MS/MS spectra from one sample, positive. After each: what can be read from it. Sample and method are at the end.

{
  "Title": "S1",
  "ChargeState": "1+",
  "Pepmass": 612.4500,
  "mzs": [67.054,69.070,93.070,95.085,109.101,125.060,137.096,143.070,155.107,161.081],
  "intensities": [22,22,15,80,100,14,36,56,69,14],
  "ion": ["C5H7+","C5H9+","C7H9+","C7H11+","C8H13+","C7H9O2+","C9H13O+","C7H11O3+","C9H15O2+","C7H13O4+"]
}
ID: Best ion formula, uncertain: C34H62NO8+. Estimated probability 0.78. It comes off at 517 s.

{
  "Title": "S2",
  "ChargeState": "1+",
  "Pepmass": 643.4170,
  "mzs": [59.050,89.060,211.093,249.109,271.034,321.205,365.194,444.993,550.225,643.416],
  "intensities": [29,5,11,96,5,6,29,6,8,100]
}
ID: Low-mass fragments fit 89.060 C4H9O2+, 59.050 C3H7O+. Formula candidates: C36H60NaO8+ (score 0.37, explains 70%). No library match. It comes off at 517 s.

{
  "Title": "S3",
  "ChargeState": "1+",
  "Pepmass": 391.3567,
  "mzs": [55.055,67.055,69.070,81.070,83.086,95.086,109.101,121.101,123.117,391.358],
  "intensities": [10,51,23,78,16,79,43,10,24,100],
  "ion": ["C4H7+","C5H7+","C5H9+","C6H9+","C6H11+","C7H11+","C8H13+","C9H13+","C9H15+","C26H47O2+ precursor"]
}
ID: Ion C26H47O2+, likely [M+H]+ of C26H46O2; structure open. Class: Fatty Acyls. Estimated probability 0.89. It comes off at 518 s.

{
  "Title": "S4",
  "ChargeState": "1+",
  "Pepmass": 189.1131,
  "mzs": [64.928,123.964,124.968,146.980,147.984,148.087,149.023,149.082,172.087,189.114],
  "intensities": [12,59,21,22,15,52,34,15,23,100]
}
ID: The ion is C10H13N4+. Possibly formed in the source. It comes off at 518 s.

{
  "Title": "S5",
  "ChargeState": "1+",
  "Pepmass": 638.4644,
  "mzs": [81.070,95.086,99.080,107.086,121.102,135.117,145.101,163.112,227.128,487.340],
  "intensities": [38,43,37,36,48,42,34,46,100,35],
  "ion": ["C6H9+","C7H11+","C6H11O+","C8H11+","C9H13+","C10H15+","C11H13+","C11H15O+","C12H19O4+",""]
}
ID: Best ion formula, uncertain: C36H64NO8+. It comes off at 518 s.

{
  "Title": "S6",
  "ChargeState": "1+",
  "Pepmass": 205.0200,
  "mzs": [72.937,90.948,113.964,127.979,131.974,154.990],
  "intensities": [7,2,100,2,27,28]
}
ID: Reads as inorganic or metal-containing ion. Estimated probability 0.80. It comes off at 519 s.

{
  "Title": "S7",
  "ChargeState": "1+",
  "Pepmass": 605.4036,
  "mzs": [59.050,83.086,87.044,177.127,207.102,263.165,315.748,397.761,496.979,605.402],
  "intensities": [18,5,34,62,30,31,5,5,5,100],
  "ion": ["C3H7O+","C6H11+","C4H7O2+","C12H17O+","C12H15O3+","C16H23O3+","","","","C33H58NaO8+ precursor"]
}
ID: Ion C33H58NaO8+, likely [M+Na]+ of C33H58O8; structure open. Another ion of the same compound would help confirm this. Estimated probability 0.76. It comes off at 519 s.

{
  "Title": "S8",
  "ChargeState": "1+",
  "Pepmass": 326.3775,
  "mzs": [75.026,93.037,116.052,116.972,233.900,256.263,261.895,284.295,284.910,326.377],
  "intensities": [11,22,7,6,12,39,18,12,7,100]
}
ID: Best ion formula, uncertain: C22H48N+. This scan alone may not settle the call. It comes off at 519 s.

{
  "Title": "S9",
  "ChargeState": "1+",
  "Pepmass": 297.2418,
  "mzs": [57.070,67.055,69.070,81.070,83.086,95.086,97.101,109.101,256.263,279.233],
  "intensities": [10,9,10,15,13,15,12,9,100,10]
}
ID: The ion is C18H33O3+. Much of the strong signal is not assigned to this ion. It comes off at 519 s.

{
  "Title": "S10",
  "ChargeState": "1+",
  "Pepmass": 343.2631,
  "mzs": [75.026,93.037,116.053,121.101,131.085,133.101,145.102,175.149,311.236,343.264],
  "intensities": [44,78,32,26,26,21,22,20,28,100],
  "ion": ["","","","C9H13+","C10H11+","C10H13+","C11H13+ (C12H22O2 lost)","C13H19+ (C10H16O2 lost)","C22H31O+ (CH4O lost)","C23H35O2+ precursor"]
}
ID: Best ion formula, uncertain: C23H35O2+. Estimated probability 0.80. It comes off at 520 s.

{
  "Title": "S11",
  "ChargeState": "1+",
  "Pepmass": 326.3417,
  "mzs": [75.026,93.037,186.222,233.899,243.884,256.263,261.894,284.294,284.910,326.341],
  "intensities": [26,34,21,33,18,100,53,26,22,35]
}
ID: Best ion formula, uncertain: C21H44NO+. It comes off at 521 s.

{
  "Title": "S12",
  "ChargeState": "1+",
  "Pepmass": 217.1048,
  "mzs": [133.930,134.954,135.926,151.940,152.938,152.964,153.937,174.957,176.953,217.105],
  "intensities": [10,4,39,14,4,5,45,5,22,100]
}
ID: Reads as inorganic or metal-containing ion. This scan alone may not settle the call. Estimated probability 0.78. It comes off at 523 s.

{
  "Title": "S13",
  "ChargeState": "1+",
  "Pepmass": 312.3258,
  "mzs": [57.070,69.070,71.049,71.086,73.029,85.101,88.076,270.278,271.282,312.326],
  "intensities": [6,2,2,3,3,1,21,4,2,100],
  "ion": ["C4H9+","C5H9+","C4H7O+","C5H11+","","C6H13+","C4H10NO+","C17H36NO+ (C3H6 lost)","","C20H42NO+ precursor"]
}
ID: [M+H]+ of C20H41NO; a weak lead is N-hexadecylbutanamide, CCCCCCCCCCCCCCCCNC(=O)CCC or something close to it. Estimated probability 0.50. It comes off at 523 s.
Candidates for C20H41NO [M+H]+, with the chance of each: 0.35 N-hexadecylbutanamide, CCCCCCCCCCCCCCCCNC(=O)CCC | 0.04 N-hexadecyl-2-methylpropanamide, CCCCCCCCCCCCCCCCNC(=O)C(C)C | 0.61 none of these

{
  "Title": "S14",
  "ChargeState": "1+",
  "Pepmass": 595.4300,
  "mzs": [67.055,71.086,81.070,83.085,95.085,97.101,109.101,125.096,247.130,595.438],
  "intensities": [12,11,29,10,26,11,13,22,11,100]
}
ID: Low-mass fragments fit 125.096 C8H13O+, 109.101 C8H13+, 97.101 C7H13+, 95.085 C7H11+, 83.085 C6H11+, 81.070 C6H9+, 71.086 C5H11+, 67.055 C5H7+. Formula candidates: C33H59N2O7+ (score 0.14, explains 87%). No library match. It comes off at 524 s.

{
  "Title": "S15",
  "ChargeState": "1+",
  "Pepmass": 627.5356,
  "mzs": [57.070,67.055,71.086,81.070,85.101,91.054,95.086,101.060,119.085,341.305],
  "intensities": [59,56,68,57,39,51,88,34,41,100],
  "ion": ["C4H9+","C5H7+","C5H11+","C6H9+","C6H13+","C7H7+","C7H11+","C5H9O2+","C9H11+","C21H41O3+"]
}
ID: Best ion formula, uncertain: C41H71O4+. Estimated probability 0.51. It comes off at 525 s.

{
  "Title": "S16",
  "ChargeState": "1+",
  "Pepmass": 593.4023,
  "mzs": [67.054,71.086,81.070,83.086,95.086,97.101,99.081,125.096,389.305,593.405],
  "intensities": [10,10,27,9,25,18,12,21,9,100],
  "ion": ["C5H7+","C5H11+","C6H9+","C6H11+","C7H11+","C7H13+","C6H11O+","C8H13O+","C25H41O3+","C32H58NaO8+ precursor"]
}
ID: Ion C32H58NaO8+, likely [M+Na]+ of C32H58O8; structure open. This scan alone may not settle the call. Estimated probability 0.72. It comes off at 525 s.

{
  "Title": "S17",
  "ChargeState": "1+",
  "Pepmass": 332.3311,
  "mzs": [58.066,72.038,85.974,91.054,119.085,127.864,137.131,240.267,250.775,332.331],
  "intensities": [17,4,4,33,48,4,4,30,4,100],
  "ion": ["C3H8N+","","","C7H7+","C9H11+","","","","","C23H42N+ precursor"]
}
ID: Best ion formula, uncertain: C23H42N+. Estimated probability 0.79. It comes off at 527 s.
Candidates for C23H42N [M]+, with the chance of each: 0.27 dodecyl-[(4-ethylphenyl)methyl]-dimethylazanium, CCCCCCCCCCCC[N+](C)(C)Cc1ccc(CC)cc1 | 0.08 Benzyl-dimethyl-tetradecylammonium, CCCCCCCCCCCCCC[N+](C)(C)Cc1ccccc1 | 0.06 dodecyl-dimethyl-(1-phenylpropan-2-yl)azanium, CCCCCCCCCCCC[N+](C)(C)C(C)Cc1ccccc1 | 0.59 none of these

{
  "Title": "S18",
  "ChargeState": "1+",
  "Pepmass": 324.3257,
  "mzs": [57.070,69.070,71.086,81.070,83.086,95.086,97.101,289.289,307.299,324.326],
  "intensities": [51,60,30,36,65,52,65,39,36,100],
  "ion": ["C4H9+","C5H9+","C5H11+","C6H9+","C6H11+","C7H11+","C7H13+","C21H37+ (H2O + NH3 lost)","C21H39O+ (NH3 lost)","C21H42NO+ precursor"]
}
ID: Probably FA 21:1 amide, C21H41NO, as [M+H]+. Estimated probability 0.74. It comes off at 527 s.

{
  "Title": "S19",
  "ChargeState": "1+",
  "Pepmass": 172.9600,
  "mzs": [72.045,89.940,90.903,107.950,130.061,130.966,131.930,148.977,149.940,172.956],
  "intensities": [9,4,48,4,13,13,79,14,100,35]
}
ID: Reads as inorganic or metal-containing ion. Estimated probability 0.80. It comes off at 527 s.

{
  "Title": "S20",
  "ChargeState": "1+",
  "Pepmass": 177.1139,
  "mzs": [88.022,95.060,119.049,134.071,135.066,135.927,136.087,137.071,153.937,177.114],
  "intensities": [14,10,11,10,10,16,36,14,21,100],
  "ion": ["","C5H7N2+ (C4H6N2 lost)","","C7H8N3+ (C2H5N lost)","C6H7N4+ (C3H6 lost)","","C7H10N3+ (C2H3N lost)","","","C9H13N4+ precursor"]
}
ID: Best ion formula, uncertain: C9H13N4+. This scan alone may not settle the call. Estimated probability 0.73. It comes off at 528 s.

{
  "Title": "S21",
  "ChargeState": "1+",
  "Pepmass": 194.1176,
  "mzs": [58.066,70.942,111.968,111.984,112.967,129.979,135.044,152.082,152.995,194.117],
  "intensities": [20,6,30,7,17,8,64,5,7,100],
  "ion": ["C3H8N+ (C8H8O2 lost)","","","","","","C8H7O2+ (C3H9N lost)","","","C11H16NO2+ precursor"]
}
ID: Tentatively (4-carboxyphenyl)methyl-trimethylazanium, C[N+](C)(C)Cc1ccc(C(=O)O)cc1 (C11H16NO2, [M]+). Estimated probability 0.51. It comes off at 529 s.
Candidates for C11H16NO2 [M]+, with the chance of each: 0.51 (4-carboxyphenyl)methyl-trimethylazanium, C[N+](C)(C)Cc1ccc(C(=O)O)cc1 | 0.49 none of these

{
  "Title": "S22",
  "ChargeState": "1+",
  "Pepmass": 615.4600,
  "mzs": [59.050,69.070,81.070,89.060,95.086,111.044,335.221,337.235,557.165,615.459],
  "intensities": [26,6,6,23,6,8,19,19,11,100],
  "ion": ["C3H7O+","C5H9+","C6H9+","","C7H11+","C6H7O2+","","C18H34NaO4+","","C36H64NaO6+ precursor"]
}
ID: Best ion formula, uncertain: C36H64NaO6+. This scan alone may not settle the call. Estimated probability 0.70. It comes off at 529 s.

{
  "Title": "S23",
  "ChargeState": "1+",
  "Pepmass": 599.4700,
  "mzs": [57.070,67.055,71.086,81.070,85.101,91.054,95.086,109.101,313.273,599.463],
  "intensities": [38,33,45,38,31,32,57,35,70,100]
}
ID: Low-mass fragments fit 109.101 C8H13+, 95.086 C7H11+, 91.054 C7H7+, 85.101 C6H13+, 81.070 C6H9+, 71.086 C5H11+, 67.055 C5H7+, 57.070 C4H9+. Often a marker: 91.054 (benzyl or tropylium); isomers are possible. Formula candidates: C35H67O5S+ (score 0.16, explains 95%). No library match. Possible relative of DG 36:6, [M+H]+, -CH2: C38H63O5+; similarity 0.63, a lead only. It comes off at 530 s.

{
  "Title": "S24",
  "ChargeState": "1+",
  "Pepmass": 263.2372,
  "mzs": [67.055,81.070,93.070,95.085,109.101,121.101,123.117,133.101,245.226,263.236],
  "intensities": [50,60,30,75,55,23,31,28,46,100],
  "ion": ["C5H7+ (C13H24O lost)","C6H9+ (C12H22O lost)","C7H9+ (C11H22O lost)","C7H11+ (C11H20O lost)","C8H13+ (C10H18O lost)","C9H13+ (C9H18O lost)","C9H15+ (C9H16O lost)","C10H13+ (C8H18O lost)","C18H29+ (H2O lost)","C18H31O+ precursor"]
}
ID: The ion is C18H31O+. Class: Fatty Acyls. Estimated probability 1.00. It comes off at 531 s.

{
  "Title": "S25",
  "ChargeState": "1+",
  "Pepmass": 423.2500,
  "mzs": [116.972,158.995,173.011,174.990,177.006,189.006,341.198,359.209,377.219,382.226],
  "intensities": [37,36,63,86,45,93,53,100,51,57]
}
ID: No formula scored well. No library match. It comes off at 532 s.

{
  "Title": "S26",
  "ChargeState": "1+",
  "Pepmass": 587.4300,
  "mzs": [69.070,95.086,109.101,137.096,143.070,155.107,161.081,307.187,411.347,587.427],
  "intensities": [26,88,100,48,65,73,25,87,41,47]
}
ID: Low-mass fragments fit 155.107 C9H15O2+, 143.070 C7H11O3+, 137.096 C9H13O+, 109.101 C8H13+, 95.086 C7H11+, 69.070 C5H9+. No formula scored well. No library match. It comes off at 532 s.

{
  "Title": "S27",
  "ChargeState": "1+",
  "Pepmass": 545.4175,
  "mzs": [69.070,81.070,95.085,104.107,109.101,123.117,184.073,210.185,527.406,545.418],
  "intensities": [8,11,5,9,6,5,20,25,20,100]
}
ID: Precursor loses H2O to 527.406. Low-mass fragments fit 123.117 C9H15+, 109.101 C8H13+, 104.107 C5H14NO+, 95.085 C7H11+, 81.070 C6H9+, 69.070 C5H9+. Often a marker: 104.107 (choline); isomers are possible. No formula scored well. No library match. It comes off at 533 s.

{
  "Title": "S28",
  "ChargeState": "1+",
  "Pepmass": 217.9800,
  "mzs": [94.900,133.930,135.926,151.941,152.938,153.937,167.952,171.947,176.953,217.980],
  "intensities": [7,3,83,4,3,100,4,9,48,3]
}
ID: Reads as inorganic or metal-containing ion. Estimated probability 0.80. It comes off at 533 s.

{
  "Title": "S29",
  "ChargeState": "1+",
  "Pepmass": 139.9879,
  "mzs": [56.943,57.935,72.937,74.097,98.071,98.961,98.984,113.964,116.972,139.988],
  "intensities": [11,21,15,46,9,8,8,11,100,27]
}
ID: No formula scored well. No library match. It comes off at 533 s.

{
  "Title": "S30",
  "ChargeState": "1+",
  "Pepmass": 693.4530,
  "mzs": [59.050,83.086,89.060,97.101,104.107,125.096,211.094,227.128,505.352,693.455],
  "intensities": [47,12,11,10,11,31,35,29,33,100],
  "ion": ["C3H7O+","C6H11+","","C7H13+","","C8H13O+","C9H16NaO4+","C12H19O4+","","C37H66NaO10+ precursor"]
}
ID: Best ion formula, uncertain: C37H66NaO10+. It comes off at 534 s.

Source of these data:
Organism: Mus musculus
Acquired on: Q Exactive
Run details: treatment: control (no sleep deprivation); strain: C57BL/6N; material: serum; health: healthy; method: C18 reverse phase, positive mode, Q Exactive; extract: methanol-water (4:1)
Data set: ONR Primary - plasma
Accession: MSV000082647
